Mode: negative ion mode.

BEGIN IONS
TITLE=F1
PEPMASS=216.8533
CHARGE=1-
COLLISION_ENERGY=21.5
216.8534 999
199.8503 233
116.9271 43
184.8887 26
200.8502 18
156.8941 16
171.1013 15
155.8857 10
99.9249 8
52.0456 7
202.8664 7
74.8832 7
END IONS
Reads as inorganic or metal-containing ion. Estimated probability 0.80. Retention 113 s.

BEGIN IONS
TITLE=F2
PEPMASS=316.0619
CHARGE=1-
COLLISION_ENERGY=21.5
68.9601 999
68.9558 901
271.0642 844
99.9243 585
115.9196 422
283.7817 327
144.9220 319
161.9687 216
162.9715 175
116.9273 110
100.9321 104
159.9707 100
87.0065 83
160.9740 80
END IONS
Reads as inorganic or metal-containing ion. Estimated probability 0.80. Retention 111 s.

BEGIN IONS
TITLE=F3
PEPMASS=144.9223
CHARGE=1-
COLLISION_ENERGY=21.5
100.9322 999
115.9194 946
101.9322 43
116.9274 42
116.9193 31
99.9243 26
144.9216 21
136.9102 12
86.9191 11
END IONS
Reads as inorganic or metal-containing ion. Estimated probability 0.80. Retention 111 s.

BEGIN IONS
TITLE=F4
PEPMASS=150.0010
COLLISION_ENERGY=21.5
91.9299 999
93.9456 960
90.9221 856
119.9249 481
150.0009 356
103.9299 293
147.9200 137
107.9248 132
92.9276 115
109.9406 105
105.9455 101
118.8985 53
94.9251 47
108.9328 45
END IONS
Reads as inorganic or metal-containing ion. Estimated probability 0.80. The spectrum may be mixed. Retention 115 s.

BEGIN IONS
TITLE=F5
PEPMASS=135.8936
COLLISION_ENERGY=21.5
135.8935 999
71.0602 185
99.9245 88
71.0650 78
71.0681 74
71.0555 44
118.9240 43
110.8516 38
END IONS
Reads as inorganic or metal-containing ion. A better scan would help confirm this. Estimated probability 0.78. Retention 112 s.

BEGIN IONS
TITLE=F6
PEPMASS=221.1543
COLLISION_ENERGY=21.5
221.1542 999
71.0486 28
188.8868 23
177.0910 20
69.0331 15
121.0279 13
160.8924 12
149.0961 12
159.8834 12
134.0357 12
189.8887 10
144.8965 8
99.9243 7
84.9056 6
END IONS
Best ion formula, uncertain: C14H21O2-. A better scan would help confirm this. Retention 116 s.

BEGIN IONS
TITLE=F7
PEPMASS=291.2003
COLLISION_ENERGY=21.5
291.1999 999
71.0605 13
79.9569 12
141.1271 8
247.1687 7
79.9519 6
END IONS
Best ion formula, uncertain: C15H31O3S-. A better scan would help confirm this. Retention 111 s.

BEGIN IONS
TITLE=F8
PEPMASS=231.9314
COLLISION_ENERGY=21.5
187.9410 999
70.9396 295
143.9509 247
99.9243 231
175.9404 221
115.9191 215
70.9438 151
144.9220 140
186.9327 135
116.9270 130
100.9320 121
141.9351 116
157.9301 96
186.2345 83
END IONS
Reads as inorganic or metal-containing ion. Estimated probability 0.80. Retention 113 s.

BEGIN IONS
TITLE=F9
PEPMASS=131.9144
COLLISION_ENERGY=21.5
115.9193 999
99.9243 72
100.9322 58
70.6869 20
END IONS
Reads as inorganic or metal-containing ion. A better scan would help confirm this. Estimated probability 0.78. Retention 111 s.

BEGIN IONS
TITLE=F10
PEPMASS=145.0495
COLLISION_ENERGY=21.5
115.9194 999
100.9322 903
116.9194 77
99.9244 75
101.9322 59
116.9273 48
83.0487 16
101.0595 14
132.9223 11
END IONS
Reads as inorganic or metal-containing ion. Estimated probability 0.80. The spectrum may be mixed. Retention 116 s.

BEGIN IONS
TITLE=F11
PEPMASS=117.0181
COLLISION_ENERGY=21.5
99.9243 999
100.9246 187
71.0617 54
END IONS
Reads as inorganic or metal-containing ion. A better scan would help confirm this. Estimated probability 0.78. The spectrum may be mixed. Retention 115 s.

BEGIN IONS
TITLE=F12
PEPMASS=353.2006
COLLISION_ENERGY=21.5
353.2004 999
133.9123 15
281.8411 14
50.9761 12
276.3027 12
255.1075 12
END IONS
Best ion formula, uncertain: C16H33O6S-. This ion alone may not settle the call. Retention 116 s.

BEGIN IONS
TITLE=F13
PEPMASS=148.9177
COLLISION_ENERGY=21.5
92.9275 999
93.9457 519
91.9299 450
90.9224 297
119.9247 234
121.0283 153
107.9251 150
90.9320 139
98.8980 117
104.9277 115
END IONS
Reads as inorganic or metal-containing ion. Estimated probability 0.80. Retention 114 s.

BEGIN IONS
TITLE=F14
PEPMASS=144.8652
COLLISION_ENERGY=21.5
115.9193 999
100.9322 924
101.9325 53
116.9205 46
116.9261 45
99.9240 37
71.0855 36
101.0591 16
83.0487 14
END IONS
Reads as inorganic or metal-containing ion. Estimated probability 0.80. The spectrum may be mixed. Retention 115 s.

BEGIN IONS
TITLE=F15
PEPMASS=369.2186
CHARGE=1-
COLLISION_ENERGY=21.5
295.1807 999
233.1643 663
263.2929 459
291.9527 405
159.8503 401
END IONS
Best ion formula, uncertain: C22H29N2O3-. A better scan would help confirm this. Retention 114 s.

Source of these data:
Organism: Solanum lycopersicum
MS platform: Thermo Q Exactive Plus Orbitrap
Sample metadata: treatment: control (no waterlogging); strain: Moneymaker; material: roots; method: C30 reversed phase, negative mode; extract: isopropanol/chloroform/methanol lipid extraction; chromatography: Reversed phase; Thermo Accucore C30 (150 x 2.1mm,2.6um)
Study: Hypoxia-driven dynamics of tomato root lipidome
